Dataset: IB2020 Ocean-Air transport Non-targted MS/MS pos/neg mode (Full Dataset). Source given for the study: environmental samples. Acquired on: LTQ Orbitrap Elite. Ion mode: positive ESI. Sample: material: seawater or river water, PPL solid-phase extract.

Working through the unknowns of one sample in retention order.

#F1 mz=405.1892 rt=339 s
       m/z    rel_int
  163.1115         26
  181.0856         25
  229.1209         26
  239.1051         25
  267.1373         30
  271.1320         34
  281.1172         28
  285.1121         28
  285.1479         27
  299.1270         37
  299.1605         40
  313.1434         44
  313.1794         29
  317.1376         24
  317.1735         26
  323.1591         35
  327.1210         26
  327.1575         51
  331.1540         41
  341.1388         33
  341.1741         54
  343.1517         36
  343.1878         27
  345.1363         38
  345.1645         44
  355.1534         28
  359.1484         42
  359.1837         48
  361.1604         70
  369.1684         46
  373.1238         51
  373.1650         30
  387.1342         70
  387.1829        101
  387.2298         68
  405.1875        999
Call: Ion C22H29O7+, likely [M+H]+ of C22H28O7; structure open.

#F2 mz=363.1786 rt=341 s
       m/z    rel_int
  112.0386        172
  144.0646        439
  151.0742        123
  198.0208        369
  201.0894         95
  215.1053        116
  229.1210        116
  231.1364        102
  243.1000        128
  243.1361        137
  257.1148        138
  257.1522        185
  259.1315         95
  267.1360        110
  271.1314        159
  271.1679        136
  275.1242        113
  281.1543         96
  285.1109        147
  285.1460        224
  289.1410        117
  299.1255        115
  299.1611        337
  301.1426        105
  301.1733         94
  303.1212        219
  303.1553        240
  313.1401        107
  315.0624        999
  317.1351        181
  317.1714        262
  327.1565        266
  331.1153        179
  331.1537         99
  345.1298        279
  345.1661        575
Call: Losses from the precursor: H2O to 345.1661, 2 H2O to 327.1565, CH2O2 to 317.1714, CH2O2 + H2O to 299.1611. Small ions: 144.0646 C6H10NO3+, 112.0386 C5H6NO2+.

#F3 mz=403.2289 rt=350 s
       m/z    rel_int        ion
  297.1464          6
  311.1637          7
  325.1417          6
  325.1786          5
  331.2074        273 C15H32NaO6+ (C3H4O2 lost)
  332.2108         18
  339.1572          7
  339.1940          7
  343.1534          9
  357.1689         12
  359.3035          6
  371.1517          6
  385.1630         17
  403.2279        999 C18H36NaO8+ precursor
Call: Ion formula C18H36NaO8+; adduct and structure open. This scan alone may not settle the call. Estimated probability 0.93.

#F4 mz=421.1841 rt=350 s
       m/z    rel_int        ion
  151.0745         46 C9H11O2+
  173.0951         41 C12H13O+
  177.0898         44 C11H13O2+
  255.1367         45 C17H19O2+ (C5H10O6 lost)
  269.1163         40 C17H17O3+ (C5H12O5 lost)
  269.1516         47 C18H21O2+ (C4H8O6 lost)
  271.1320         51 C17H19O3+ (C5H10O5 lost)
  273.1468         40 C17H21O3+ (C5H8O5 lost)
  283.1317         41 C18H19O3+ (C4H10O5 lost)
  287.1258         42 C17H19O4+ (C5H10O4 lost)
  297.1463         49 C19H21O3+ (C3H8O5 lost)
  301.1419         48 C18H21O4+ (C4H8O4 lost)
  311.1253         40 C19H19O4+ (C3H10O4 lost)
  311.1622         39 C20H23O3+ (C2H6O5 lost)
  315.1572         52 C19H23O4+ (C3H6O4 lost)
  325.1398         49
  329.1363         47 C19H21O5+ (C3H8O3 lost)
  329.1730         50 C20H25O4+ (C2H4O4 lost)
  339.1575         54 C21H23O4+ (CH6O4 lost)
  343.1520         85 C20H23O5+ (C2H6O3 lost)
  346.8516        151
  357.1675         75 C21H25O5+ (CH2O2 + H2O lost)
  357.2041         39
  359.1817         66
  361.1631         70 C20H25O6+ (C2H4O2 lost)
  375.1377         49
  375.1783         50 C21H27O6+ (CH2O2 lost)
  377.1534         64
  385.1608         68 C22H25O6+ (2 H2O lost)
  385.2010         48
  388.8618        206
  389.1156         65
  389.1570         93 C21H25O7+ (CH4O lost)
  403.1326         44
  403.1714        179 C22H27O7+ (H2O lost)
  421.1841        999 C22H29O8+ precursor
Call: Ion C22H29O8+, likely [M+H]+ of C22H28O8; structure open. Estimated probability 0.89.

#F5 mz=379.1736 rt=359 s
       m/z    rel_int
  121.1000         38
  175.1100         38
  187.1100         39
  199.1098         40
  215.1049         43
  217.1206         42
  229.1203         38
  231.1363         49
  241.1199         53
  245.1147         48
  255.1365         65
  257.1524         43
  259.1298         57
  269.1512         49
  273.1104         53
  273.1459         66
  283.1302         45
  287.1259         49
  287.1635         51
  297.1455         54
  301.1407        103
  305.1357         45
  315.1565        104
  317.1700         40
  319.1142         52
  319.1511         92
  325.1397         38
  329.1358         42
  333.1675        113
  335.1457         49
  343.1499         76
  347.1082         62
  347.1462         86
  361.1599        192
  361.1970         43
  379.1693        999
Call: Losses from the precursor: CH4O to 347.1462, CH2O2 to 333.1675, C2H4O2 to 319.1511, CH2O2 + H2O to 315.1565. Small ions: 121.1000 C9H13+.

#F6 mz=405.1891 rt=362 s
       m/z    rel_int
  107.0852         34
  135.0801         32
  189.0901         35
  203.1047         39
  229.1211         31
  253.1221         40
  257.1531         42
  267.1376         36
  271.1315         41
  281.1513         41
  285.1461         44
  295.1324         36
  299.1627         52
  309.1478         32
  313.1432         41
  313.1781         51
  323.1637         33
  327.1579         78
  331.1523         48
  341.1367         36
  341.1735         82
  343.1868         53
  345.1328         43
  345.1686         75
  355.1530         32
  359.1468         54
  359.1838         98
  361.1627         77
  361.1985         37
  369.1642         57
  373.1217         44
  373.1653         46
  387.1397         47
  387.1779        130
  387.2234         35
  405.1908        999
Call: Losses from the precursor: H2O to 387.1779, CH2O2 to 359.1838, C2H4O2 to 345.1686, CH2O2 + H2O to 341.1735. Small ions: 135.0801 C9H11O+, 107.0852 C8H11+. Candidate ion formulas, none certain: C23H25N4O3+ (score 0.15, explains 78%).

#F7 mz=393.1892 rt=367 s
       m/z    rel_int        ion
  119.0844         42   C9H11+
  149.0954         48 C10H13O+
  151.0748         51 C9H11O2+
  191.1057         41 C12H15O2+
  227.1053         50 C15H15O2+ (C6H14O5 lost)
  229.1200         50 C15H17O2+ (C6H12O5 lost)
  245.1162         50 C15H17O3+ (C6H12O4 lost)
  255.0988         44
  255.1354         50 C17H19O2+ (C4H10O5 lost)
  259.1306         46 C16H19O3+ (C5H10O4 lost)
  269.1520         47 C18H21O2+ (C3H8O5 lost)
  271.1306         45 C17H19O3+ (C4H10O4 lost)
  273.1461         53 C17H21O3+ (C4H8O4 lost)
  283.1315         49 C18H19O3+ (C3H10O4 lost)
  287.1255         79 C17H19O4+ (C4H10O3 lost)
  297.1458         68 C19H21O3+ (C2H8O4 lost)
  301.1414         80 C18H21O4+ (C3H8O3 lost)
  311.1619         45 C20H23O3+ (CH6O4 lost)
  315.1205         58 C18H19O5+ (C3H10O2 lost)
  315.1569         95 C19H23O4+ (C2H6O3 lost)
  317.1341         50
  329.1360         55 C19H21O5+ (C2H8O2 lost)
  329.1718         93 C20H25O4+ (CH2O2 + H2O lost)
  331.1496         61
  333.1332         82
  333.1706         72
  343.1519         45 C20H23O5+ (CH6O2 lost)
  347.1468         54 C19H23O6+ (C2H6O lost)
  347.1841         97 C20H27O5+ (CH2O2 lost)
  349.1628         56 C19H25O6+ (C2H4O lost)
  357.1664         97 C21H25O5+ (2 H2O lost)
  361.1233         93
  361.1625         70 C20H25O6+ (CH4O lost)
  375.1371        135
  375.1790        138 C21H27O6+ (H2O lost)
  393.1859        999 C21H29O7+ precursor
Call: Ion C21H29O7+, likely [M+H]+ of C21H28O7; structure open. Class: Prenol lipids. Estimated probability 0.75.

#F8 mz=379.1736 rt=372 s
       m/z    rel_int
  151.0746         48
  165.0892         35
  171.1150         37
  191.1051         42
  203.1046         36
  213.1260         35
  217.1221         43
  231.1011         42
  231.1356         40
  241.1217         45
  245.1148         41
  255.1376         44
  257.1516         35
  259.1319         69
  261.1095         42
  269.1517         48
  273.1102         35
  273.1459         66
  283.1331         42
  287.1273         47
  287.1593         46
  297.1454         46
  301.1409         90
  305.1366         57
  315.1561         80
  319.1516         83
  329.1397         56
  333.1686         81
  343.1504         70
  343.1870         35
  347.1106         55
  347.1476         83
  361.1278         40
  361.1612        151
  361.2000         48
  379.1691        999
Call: Losses from the precursor: H2O to 361.1612, CH4O to 347.1476, CH2O2 to 333.1686, C2H4O2 to 319.1516. Candidate ion formulas, none certain: C20H27O7+ (score 0.94, explains 60%). If right, neutral C20H26O7, [M+H]+. Under C20H27O7+: fragment formulas: 361.1612 C20H25O6+, 347.1476 C19H23O6+, 333.1686 C19H25O5+, 319.1516 C18H23O5+, 315.1561 C19H23O4+, 305.1366 C17H21O5+, 301.1409 C18H21O4+, 273.1459 C17H21O3+, 273.1102 C16H17O4+, 269.1517 C18H21O2+, 261.1095 C15H17O4+, 259.1319 C16H19O3+, 257.1516 C17H21O2+, 245.1148 C15H17O3+, 241.1217 C16H17O2+, 231.1356 C15H19O2+, 213.1260 C15H17O+, 203.1046 C13H15O2+, 191.1051 C12H15O2+, 171.1150 C13H15+, 165.0892 C10H13O2+, 151.0746 C9H11O2+.
